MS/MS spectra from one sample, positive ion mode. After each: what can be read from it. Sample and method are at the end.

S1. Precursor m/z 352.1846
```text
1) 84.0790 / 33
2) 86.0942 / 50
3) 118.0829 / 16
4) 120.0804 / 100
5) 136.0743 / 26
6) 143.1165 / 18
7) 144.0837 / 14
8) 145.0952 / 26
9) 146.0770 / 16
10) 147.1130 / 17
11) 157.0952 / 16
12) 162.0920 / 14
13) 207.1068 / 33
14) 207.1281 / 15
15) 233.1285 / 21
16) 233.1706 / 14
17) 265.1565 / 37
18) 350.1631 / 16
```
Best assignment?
Best ion formula, uncertain: C17H26N3O5+. A better scan would help confirm this. RT 2.3 min.

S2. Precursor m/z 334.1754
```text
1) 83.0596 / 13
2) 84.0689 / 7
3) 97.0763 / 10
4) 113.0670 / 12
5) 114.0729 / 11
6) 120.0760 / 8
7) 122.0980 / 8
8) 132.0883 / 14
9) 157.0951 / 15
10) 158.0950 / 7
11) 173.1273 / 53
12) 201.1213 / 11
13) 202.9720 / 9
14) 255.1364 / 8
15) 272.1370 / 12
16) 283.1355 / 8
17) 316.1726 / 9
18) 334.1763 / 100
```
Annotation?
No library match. Tentative formulas, best first: C17H24N3O4+, score 0.24. Fragments with one fitting formula: 158.0950 C11H12N+, 97.0763 C5H9N2+, 83.0596 C4H7N2+. RT 2.1 min.

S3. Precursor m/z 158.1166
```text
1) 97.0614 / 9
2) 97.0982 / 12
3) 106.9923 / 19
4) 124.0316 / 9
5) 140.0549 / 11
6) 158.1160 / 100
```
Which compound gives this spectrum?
Ion formula C8H16NO2+; adduct and structure open. A better scan would help confirm this. RT 2.1 min.

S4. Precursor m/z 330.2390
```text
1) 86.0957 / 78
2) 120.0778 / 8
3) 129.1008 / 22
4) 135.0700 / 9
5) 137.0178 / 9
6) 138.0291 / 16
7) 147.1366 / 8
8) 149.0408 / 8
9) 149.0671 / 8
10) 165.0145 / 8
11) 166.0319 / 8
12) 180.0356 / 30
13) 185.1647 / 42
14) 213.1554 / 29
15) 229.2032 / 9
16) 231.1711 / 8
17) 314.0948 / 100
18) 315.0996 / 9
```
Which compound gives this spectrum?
Ion formula C16H32N3O4+; adduct and structure open. A better scan would help confirm this. Some main peaks are unassigned, so the spectrum may be mixed. RT 2.4 min.

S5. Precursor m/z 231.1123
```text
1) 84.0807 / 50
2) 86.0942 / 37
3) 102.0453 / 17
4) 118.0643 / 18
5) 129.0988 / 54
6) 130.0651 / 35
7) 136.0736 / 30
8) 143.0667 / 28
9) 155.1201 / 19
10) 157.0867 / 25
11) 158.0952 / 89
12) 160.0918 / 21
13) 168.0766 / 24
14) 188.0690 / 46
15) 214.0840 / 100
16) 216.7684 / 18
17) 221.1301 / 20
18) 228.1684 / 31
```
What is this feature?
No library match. Formula: undetermined. Neutral losses: NH3 to 214.0840. Fragments with one fitting formula: 158.0952 C11H12N+, 130.0651 C9H8N+, 118.0643 C8H8N+, 84.0807 C5H10N+. Possible markers: 130.0651 (indole methylene), 84.0807 (lysine or pipecolate immonium). RT 2.2 min.

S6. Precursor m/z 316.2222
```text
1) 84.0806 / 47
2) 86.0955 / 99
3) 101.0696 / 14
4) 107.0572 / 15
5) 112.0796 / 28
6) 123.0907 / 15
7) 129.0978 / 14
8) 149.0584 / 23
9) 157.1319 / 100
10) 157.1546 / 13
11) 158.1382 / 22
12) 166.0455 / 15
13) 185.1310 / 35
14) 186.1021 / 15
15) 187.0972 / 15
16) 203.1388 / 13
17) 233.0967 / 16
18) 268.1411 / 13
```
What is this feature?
Best ion formula, uncertain: C15H30N3O4+. (p = 0.54). RT 2.5 min.
Possible structures for C15H29N3O4 [M+H]+ (probability): Ile-Ala-Ile, CCC(C)C(N)C(=O)NC(C)C(=O)NC(C(=O)O)C(C)CC: 0.15 | Leu-Ala-Leu, CC(C)CC(N)C(=O)NC(C)C(=O)NC(CC(C)C)C(=O)O: 0.09 | Ala-Ile-Ile, CCC(C)C(NC(=O)C(NC(=O)C(C)N)C(C)CC)C(=O)O: 0.06 | Ala-Ile-Leu, CCC(C)C(NC(=O)C(C)N)C(=O)NC(CC(C)C)C(=O)O: 0.04 | Ile-Ala-Leu, CCC(C)C(N)C(=O)NC(C)C(=O)NC(CC(C)C)C(=O)O: 0.04 | something else: 0.62
Fragment ions: 84.0806 C5H10N+ | 86.0955 C5H12N+ | 101.0696 C4H9N2O+ | 123.0907 C7H11N2+ loss of C8H19NO4 | 149.0584 C9H9O2+ loss of C6H21N3O2 | 157.1319 C8H17N2O+ loss of C7H13NO3 | 185.1310 C14H17+ loss of CH13N3O4 | 186.1021 C13H14O+• | 187.0972 C12H13NO+• | 203.1388 C9H19N2O3+ loss of C6H11NO

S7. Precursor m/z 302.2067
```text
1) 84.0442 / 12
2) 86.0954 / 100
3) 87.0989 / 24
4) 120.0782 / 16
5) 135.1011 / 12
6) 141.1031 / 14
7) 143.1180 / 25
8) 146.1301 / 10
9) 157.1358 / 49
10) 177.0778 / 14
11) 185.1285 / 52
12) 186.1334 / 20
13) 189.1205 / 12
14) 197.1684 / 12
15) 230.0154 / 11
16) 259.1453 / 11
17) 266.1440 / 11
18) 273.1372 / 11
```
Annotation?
Best ion formula, uncertain: C14H28N3O4+. RT 2.3 min.

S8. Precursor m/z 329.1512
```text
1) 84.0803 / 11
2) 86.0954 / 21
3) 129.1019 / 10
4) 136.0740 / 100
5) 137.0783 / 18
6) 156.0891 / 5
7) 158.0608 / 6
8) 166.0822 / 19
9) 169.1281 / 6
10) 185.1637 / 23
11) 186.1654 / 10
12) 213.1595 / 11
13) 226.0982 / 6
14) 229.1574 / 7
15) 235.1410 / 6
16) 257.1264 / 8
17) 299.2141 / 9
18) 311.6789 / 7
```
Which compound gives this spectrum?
Best ion formula, uncertain: C15H25N2O4S+. (p = 0.56). RT 2.3 min.
Fragment ions: 84.0803 C5H10N+ | 86.0954 C5H12N+ | 129.1019 C6H13N2O+ | 136.0740 C8H10NO+ loss of C7H15NO3S | 185.1637 C10H21N2O+ loss of C5H4O3S | 213.1595 C11H21N2O2+ loss of C4H4O2S | 235.1410 C13H19N2O2+ loss of C2H6O2S | 257.1264 C15H17N2O2+ loss of H8O2S

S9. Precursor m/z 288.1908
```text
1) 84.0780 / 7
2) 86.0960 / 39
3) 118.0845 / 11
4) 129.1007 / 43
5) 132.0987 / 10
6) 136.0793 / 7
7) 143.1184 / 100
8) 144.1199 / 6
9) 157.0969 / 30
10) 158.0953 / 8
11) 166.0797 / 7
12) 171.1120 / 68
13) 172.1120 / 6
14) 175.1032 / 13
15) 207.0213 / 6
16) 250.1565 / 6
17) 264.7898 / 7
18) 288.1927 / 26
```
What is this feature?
Ion C13H26N3O4+, likely [M+H]+ of C13H25N3O4; structure open. A better scan would help confirm this. (p = 0.74). RT 2.2 min.
Possible structures for C13H25N3O4 [M+H]+ (probability): Gly-Val-Ile, CCC(C)C(NC(=O)C(NC(=O)CN)C(C)C)C(=O)O: 0.14 | Gly-Val-Leu, CC(C)CC(NC(=O)C(NC(=O)CN)C(C)C)C(=O)O: 0.09 | something else: 0.77
Fragment ions: 86.0960 C5H12N+ | 118.0845 C5H12NO2+ loss of C8H14N2O2 | 129.1007 C6H13N2O+ loss of C7H13NO3 | 157.0969 C7H13N2O2+ loss of C6H13NO2 | 158.0953 C11H12N+ loss of C2H14N2O4 | 171.1120 C8H15N2O2+ loss of C5H11NO2 | 288.1927 C13H26N3O4+ (precursor)

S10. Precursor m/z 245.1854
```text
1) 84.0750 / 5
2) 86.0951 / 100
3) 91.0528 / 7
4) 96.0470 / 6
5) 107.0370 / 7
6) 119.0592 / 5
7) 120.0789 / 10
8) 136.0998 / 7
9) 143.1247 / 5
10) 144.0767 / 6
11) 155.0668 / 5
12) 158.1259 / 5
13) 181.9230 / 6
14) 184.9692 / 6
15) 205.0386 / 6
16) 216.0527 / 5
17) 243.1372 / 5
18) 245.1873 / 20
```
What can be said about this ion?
Tentatively Leucylleucine, CC(C)CC(N)C(=O)NC(CC(C)C)C(=O)O or a related isomer (C12H24N2O3, [M+H]+). (p = 0.56). RT 2.2 min.
Possible structures for C12H24N2O3 [M+H]+ (probability): Leucylleucine, CC(C)CC(N)C(=O)NC(CC(C)C)C(=O)O: 0.12 | H-Leu-Ile-OH, CCC(C)C(NC(=O)C(N)CC(C)C)C(=O)O: 0.05 | something else: 0.83
Fragment ions: 86.0951 C5H12N+ loss of C7H13NO3 | 91.0528 C7H7+ loss of C5H18N2O3 | 119.0592 C7H7N2+ loss of C5H18O3 | 120.0789 C8H10N+ loss of C4H15NO3

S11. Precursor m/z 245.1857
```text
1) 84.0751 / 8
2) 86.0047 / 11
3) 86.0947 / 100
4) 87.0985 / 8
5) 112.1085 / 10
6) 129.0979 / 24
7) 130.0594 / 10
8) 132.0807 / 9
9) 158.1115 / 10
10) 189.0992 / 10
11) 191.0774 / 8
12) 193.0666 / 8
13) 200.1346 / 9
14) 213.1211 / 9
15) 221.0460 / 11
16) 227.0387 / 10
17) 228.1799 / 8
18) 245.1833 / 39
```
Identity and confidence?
Ion C12H25N2O3+, likely [M+H]+ of C12H24N2O3; structure open. Some main peaks are unassigned, so the spectrum may be mixed. RT 2.2 min.

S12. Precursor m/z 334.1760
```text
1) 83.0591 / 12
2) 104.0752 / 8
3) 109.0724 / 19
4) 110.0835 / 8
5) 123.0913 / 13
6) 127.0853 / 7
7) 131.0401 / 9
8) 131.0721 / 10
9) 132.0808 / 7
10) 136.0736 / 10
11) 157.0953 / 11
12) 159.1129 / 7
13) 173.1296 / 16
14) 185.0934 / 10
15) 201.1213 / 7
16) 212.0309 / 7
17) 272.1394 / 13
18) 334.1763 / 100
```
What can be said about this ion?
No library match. Formula: undetermined. Fragments with one fitting formula: 132.0808 C9H10N+, 123.0913 C7H11N2+, 83.0591 C4H7N2+. RT 2.1 min.

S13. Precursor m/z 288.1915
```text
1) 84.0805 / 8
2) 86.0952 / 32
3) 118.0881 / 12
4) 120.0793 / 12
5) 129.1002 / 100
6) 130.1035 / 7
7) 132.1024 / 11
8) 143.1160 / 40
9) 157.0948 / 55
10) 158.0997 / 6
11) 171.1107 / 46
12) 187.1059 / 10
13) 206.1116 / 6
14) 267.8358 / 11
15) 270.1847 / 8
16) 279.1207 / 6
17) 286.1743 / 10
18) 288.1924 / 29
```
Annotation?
Best ion formula, uncertain: C13H26N3O4+. A better scan would help confirm this. RT 2.2 min.

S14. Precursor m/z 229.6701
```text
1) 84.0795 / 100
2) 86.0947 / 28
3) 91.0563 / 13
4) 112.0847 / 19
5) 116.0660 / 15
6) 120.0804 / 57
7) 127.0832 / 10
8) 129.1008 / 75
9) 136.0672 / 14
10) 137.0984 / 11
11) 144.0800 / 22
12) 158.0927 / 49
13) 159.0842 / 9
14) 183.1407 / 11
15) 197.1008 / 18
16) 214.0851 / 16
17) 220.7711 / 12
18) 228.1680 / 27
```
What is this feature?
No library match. Formula: undetermined. RT 2.3 min.

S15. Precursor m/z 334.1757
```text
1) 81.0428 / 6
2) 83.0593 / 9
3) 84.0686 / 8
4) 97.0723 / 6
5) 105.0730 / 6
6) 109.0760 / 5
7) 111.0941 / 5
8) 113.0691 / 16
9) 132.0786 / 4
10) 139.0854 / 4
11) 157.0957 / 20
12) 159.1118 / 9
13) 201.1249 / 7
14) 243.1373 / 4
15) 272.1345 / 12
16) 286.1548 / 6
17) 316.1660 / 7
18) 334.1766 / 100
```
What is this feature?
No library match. Formula: undetermined. Fragments with one fitting formula: 109.0760 C6H9N2+, 83.0593 C4H7N2+. RT 2.1 min.

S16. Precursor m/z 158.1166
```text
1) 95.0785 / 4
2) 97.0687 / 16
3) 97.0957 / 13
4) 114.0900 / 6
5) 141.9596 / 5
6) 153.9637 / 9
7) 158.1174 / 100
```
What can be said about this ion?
Ion formula C8H16NO2+; adduct and structure open. A better scan would help confirm this. RT 2.2 min.

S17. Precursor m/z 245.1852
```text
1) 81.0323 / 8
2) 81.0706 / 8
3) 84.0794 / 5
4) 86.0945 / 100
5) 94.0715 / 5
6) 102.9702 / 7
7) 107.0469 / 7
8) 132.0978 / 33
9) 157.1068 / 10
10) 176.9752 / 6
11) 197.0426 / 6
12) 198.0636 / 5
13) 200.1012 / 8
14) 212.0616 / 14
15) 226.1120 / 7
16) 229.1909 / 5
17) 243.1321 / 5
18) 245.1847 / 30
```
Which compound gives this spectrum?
Ion C12H25N2O3+, likely [M+H]+ of C12H24N2O3; structure open. Some main peaks are unassigned, so the spectrum may be mixed. RT 2.2 min.

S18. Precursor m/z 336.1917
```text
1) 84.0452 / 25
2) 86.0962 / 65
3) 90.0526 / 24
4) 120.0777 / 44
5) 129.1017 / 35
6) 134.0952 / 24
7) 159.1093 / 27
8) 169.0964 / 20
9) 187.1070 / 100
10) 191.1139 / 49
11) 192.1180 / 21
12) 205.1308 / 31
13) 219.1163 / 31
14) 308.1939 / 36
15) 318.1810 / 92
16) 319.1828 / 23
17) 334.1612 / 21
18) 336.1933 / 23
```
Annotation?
Best ion formula, uncertain: C17H26N3O4+. A better scan would help confirm this. RT 2.4 min.

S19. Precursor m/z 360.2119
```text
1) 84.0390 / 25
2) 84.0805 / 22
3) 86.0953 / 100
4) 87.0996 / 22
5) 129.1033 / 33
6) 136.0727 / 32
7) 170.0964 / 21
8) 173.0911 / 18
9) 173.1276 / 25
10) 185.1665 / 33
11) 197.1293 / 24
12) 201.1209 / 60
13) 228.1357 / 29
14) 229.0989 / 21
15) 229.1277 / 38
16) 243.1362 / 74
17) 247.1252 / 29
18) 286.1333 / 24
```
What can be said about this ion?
Ion C16H30N3O6+, likely [M+H]+ of C16H29N3O6; structure open. A better scan would help confirm this. (p = 0.73). RT 2.3 min.
Possible structures for C16H29N3O6 [M+H]+ (probability): Val-Glu-Leu, CC(C)CC(NC(=O)C(CCC(=O)O)NC(=O)C(N)C(C)C)C(=O)O: 0.14 | Val-Glu-Ile, CCC(C)C(NC(=O)C(CCC(=O)O)NC(=O)C(N)C(C)C)C(=O)O: 0.13 | something else: 0.73
Fragment ions: 84.0805 C5H10N+ | 86.0953 C5H12N+ | 173.0911 C7H13N2O3+ loss of C9H17NO3 | 173.1276 C8H17N2O2+ loss of C8H13NO4 | 201.1209 C9H17N2O3+ loss of C7H13NO3 | 228.1357 C15H18NO+ loss of CH12N2O5 | 243.1362 C14H17N3O+•

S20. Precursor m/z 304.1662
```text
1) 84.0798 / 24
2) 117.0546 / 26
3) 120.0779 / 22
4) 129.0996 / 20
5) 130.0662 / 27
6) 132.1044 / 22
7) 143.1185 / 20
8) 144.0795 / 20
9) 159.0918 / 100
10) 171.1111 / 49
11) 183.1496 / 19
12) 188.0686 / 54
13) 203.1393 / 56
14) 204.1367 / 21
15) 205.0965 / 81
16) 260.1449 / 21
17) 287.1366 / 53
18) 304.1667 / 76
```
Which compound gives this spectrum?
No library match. Formula: undetermined. Fragments with one fitting formula: 144.0795 C10H10N+, 117.0546 C5H9O3+, 84.0798 C5H10N+. Possible markers: 84.0798 (lysine or pipecolate immonium). RT 2.3 min.

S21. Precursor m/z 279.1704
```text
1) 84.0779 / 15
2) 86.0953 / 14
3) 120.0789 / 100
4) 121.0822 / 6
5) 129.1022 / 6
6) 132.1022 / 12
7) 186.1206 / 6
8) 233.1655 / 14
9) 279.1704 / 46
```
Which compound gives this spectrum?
Ion C15H23N2O3+, likely [M+H]+ of C15H22N2O3; structure open. A better scan would help confirm this. (p = 0.75). RT 2.4 min.
Possible structures for C15H22N2O3 [M+H]+ (probability): H-Ile-Phe, CCC(C)C(N)C(=O)NC(Cc1ccccc1)C(=O)O: 0.13 | H-Leu-Phe-OH, CC(C)CC(N)C(=O)NC(Cc1ccccc1)C(=O)O: 0.08 | something else: 0.79
Fragment ions: 86.0953 C5H12N+ loss of C10H11NO3 | 120.0789 C8H10N+ loss of C7H13NO3 | 129.1022 C6H13N2O+ loss of C9H10O2 | 279.1704 C15H23N2O3+ (precursor)

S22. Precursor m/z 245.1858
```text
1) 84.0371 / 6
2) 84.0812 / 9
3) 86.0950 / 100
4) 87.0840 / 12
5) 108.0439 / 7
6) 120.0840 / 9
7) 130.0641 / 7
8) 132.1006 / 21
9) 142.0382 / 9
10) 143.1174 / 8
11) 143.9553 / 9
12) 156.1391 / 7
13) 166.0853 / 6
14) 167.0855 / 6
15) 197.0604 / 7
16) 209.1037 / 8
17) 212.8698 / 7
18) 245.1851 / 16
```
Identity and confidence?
Ion C12H25N2O3+, likely [M+H]+ of C12H24N2O3; structure open. Class: Carboxylic acids and derivatives. (p = 0.90). RT 2.2 min.
Possible structures for C12H24N2O3 [M+H]+ (probability): Leucylleucine, CC(C)CC(N)C(=O)NC(CC(C)C)C(=O)O: 0.12 | H-Leu-Ile-OH, CCC(C)C(NC(=O)C(N)CC(C)C)C(=O)O: 0.06 | H-Ile-Leu-OH, CCC(C)C(N)C(=O)NC(CC(C)C)C(=O)O: 0.03 | something else: 0.79
Fragment ions: 86.0950 C5H12N+ loss of C7H13NO3 | 108.0439 C6H6NO+ loss of C6H19NO2 | 130.0641 C9H8N+ loss of C3H17NO3 | 132.1006 C6H14NO2+ loss of C6H11NO | 143.1174 C7H15N2O+ loss of C5H10O2 | 245.1851 C12H25N2O3+ (precursor)

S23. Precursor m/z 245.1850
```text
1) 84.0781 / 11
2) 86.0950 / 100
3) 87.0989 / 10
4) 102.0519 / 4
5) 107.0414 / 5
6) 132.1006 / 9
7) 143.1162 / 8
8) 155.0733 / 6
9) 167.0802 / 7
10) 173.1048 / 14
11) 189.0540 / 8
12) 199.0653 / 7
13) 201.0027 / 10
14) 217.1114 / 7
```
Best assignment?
Tentatively Leucylleucine, CC(C)CC(N)C(=O)NC(CC(C)C)C(=O)O or a related isomer (C12H24N2O3, [M+H]+). Class: Carboxylic acids and derivatives. A better scan would help confirm this. (p = 0.55). RT 2.2 min.
Possible structures for C12H24N2O3 [M+H]+ (probability): Leucylleucine, CC(C)CC(N)C(=O)NC(CC(C)C)C(=O)O: 0.17 | H-Leu-Ile-OH, CCC(C)C(NC(=O)C(N)CC(C)C)C(=O)O: 0.04 | something else: 0.79
Fragment ions: 86.0950 C5H12N+ loss of C7H13NO3 | 132.1006 C6H14NO2+ loss of C6H11NO | 143.1162 C7H15N2O+ loss of C5H10O2

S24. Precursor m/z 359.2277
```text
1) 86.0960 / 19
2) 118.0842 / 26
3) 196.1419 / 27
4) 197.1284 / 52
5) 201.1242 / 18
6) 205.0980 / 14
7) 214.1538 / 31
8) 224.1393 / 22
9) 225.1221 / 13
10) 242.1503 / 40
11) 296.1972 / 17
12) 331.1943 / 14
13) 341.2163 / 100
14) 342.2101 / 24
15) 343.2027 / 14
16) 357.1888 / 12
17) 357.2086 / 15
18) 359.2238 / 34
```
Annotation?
Best ion formula, uncertain: C16H31N4O5+. A better scan would help confirm this. (p = 0.72). RT 2.2 min.
Fragment ions: 86.0960 C5H12N+ | 196.1419 C10H18N3O+ loss of C6H13NO4 | 214.1538 C10H20N3O2+ loss of C6H11NO3 | 224.1393 C13H20O3+• | 225.1221 C11H17N2O3+ loss of C5H14N2O2 | 331.1943 C14H27N4O5+ loss of C2H4 | 341.2163 C16H29N4O4+ loss of H2O | 359.2238 C16H31N4O5+ (precursor)

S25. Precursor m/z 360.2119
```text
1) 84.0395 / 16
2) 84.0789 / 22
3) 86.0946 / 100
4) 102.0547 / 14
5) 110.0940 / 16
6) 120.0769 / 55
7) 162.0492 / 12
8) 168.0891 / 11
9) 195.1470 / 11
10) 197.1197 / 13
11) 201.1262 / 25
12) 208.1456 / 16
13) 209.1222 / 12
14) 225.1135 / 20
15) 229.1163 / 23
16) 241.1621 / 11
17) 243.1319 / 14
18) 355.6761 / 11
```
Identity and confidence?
Ion C16H30N3O6+, likely [M+H]+ of C16H29N3O6; structure open. A better scan would help confirm this. (p = 0.87). RT 2.4 min.
Possible structures for C16H29N3O6 [M+H]+ (probability): Asp-Leu-Ile, CCC(C)C(NC(=O)C(CC(C)C)NC(=O)C(N)CC(=O)O)C(=O)O: 0.06 | Asp-Ile-Ile, CCC(C)C(NC(=O)C(NC(=O)C(N)CC(=O)O)C(C)CC)C(=O)O: 0.06 | Asp-Leu-Leu, CC(C)CC(NC(=O)C(CC(C)C)NC(=O)C(N)CC(=O)O)C(=O)O: 0.04 | Asp-Ile-Leu, CCC(C)C(NC(=O)C(N)CC(=O)O)C(=O)NC(CC(C)C)C(=O)O: 0.03 | something else: 0.81
Fragment ions: 102.0547 C4H8NO2+ | 162.0492 C4H8N3O4+ loss of C12H22O2 | 168.0891 C8H12N2O2+• | 195.1470 C11H19N2O+ loss of C5H11NO5 | 197.1197 C14H15N+• | 201.1262 C14H17O+ loss of C2H13N3O5 | 208.1456 C13H20O2+• | 225.1135 C15H15NO+• | 229.1163 C10H17N2O4+ loss of C6H13NO2 | 243.1319 C11H19N2O4+ loss of C5H11NO2

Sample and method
Organism or sample type: Homo sapiens
MS platform: maXis
Extract: methanol-water (1:1)
Method: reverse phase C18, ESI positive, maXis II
Clinical group: healthy
Material: feces
Study: twin study
Accession: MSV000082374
